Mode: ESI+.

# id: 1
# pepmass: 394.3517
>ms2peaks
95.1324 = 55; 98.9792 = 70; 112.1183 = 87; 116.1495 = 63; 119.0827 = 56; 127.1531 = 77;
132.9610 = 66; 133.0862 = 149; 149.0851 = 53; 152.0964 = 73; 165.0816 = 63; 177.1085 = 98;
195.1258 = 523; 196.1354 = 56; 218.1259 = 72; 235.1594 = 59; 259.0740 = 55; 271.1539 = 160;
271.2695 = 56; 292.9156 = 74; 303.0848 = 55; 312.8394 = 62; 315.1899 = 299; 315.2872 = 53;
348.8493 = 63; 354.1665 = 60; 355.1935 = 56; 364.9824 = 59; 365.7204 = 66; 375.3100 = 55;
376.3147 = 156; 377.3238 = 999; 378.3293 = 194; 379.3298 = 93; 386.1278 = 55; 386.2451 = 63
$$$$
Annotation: C21H48NO5+; most likely C21H44O5 as [M+NH4]+. No structure assigned. A better scan would help confirm this. Retention time: 385 s.
Candidates for C21H44O5 [M+NH4]+, with the chance of each: 0.19 2-[2-[2-(2-tridecoxyethoxy)ethoxy]ethoxy]ethanol, CCCCCCCCCCCCCOCCOCCOCCOCCO; 0.08 2-[2-[2-[2-(11-methyldodecoxy)ethoxy]ethoxy]ethoxy]ethanol, CC(C)CCCCCCCCCCOCCOCCOCCOCCO; 0.03 CCCCCCCCCC(C)CCOCCOCCOCCOCCO (in silico); 0.70 other
Peaks: 377.3238 C21H45O5+ (NH3 lost); 315.2872 C19H39O3+ (C2H9NO2 lost)

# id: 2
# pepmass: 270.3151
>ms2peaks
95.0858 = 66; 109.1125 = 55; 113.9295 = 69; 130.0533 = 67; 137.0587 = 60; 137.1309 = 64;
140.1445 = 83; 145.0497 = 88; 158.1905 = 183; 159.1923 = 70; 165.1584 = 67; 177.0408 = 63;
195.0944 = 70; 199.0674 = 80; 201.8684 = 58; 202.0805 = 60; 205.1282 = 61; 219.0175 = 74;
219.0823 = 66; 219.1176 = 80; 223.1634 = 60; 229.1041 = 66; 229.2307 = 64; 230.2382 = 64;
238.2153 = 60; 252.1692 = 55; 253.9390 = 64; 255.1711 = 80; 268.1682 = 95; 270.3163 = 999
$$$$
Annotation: Ion formula probably C18H40N+. Retention time: 247 s.

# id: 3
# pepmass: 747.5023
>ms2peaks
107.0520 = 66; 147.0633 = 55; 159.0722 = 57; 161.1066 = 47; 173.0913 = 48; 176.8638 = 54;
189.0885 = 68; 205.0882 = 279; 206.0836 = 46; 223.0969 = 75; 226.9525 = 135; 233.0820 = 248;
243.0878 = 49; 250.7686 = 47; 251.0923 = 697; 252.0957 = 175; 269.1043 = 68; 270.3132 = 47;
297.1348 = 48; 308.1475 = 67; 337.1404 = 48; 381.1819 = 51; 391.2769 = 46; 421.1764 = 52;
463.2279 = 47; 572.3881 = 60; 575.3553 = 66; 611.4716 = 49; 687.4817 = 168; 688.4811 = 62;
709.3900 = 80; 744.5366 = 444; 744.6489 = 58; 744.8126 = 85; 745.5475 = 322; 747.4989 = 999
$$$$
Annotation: Ion formula probably C43H71O10+. Retention time: 716 s.
Peaks: 747.4989 C43H71O10+ (precursor); 687.4817 C41H67O8+ (C2H4O2 lost); 575.3553 C33H51O8+; 463.2279 C25H35O8+; 381.1819 C27H25O2+; 337.1404 C21H21O4+; 297.1348 C15H21O6+; 269.1043 C13H17O6+; 251.0923 C13H15O5+; 243.0878 C11H15O6+; 233.0820 C13H13O4+; 223.0969 C12H15O4+; 205.0882 C12H13O3+; 147.0633 C6H11O4+

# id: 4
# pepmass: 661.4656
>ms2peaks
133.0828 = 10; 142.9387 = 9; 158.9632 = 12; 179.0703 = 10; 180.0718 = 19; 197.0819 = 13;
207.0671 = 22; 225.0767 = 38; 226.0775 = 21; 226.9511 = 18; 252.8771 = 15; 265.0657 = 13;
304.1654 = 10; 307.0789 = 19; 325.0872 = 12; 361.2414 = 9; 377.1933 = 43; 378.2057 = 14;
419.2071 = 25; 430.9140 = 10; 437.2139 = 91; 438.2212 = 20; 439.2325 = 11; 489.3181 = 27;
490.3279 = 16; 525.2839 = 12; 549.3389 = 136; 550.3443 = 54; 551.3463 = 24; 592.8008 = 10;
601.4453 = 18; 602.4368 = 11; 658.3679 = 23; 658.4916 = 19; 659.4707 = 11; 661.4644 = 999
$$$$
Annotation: Ion formula probably C37H66NaO8+. Retention time: 713 s.
Peaks: 661.4644 C37H66NaO8+ (precursor); 549.3389 C29H50NaO8+; 489.3181 C27H46NaO6+; 437.2139 C21H34NaO8+; 419.2071 C21H32NaO7+; 377.1933 C19H30NaO6+; 361.2414 C22H33O4+; 225.0767 C11H13O5+; 207.0671 C11H11O4+; 197.0819 C10H13O4+; 179.0703 C10H11O3+

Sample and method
Species: Cyanobacteria
Acquired on: maXis
Preparation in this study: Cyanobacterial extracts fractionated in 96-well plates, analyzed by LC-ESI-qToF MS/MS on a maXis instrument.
Sample metadata: method: LC-ESI-qToF MS/MS, maXis
Project: Cyanobacteria
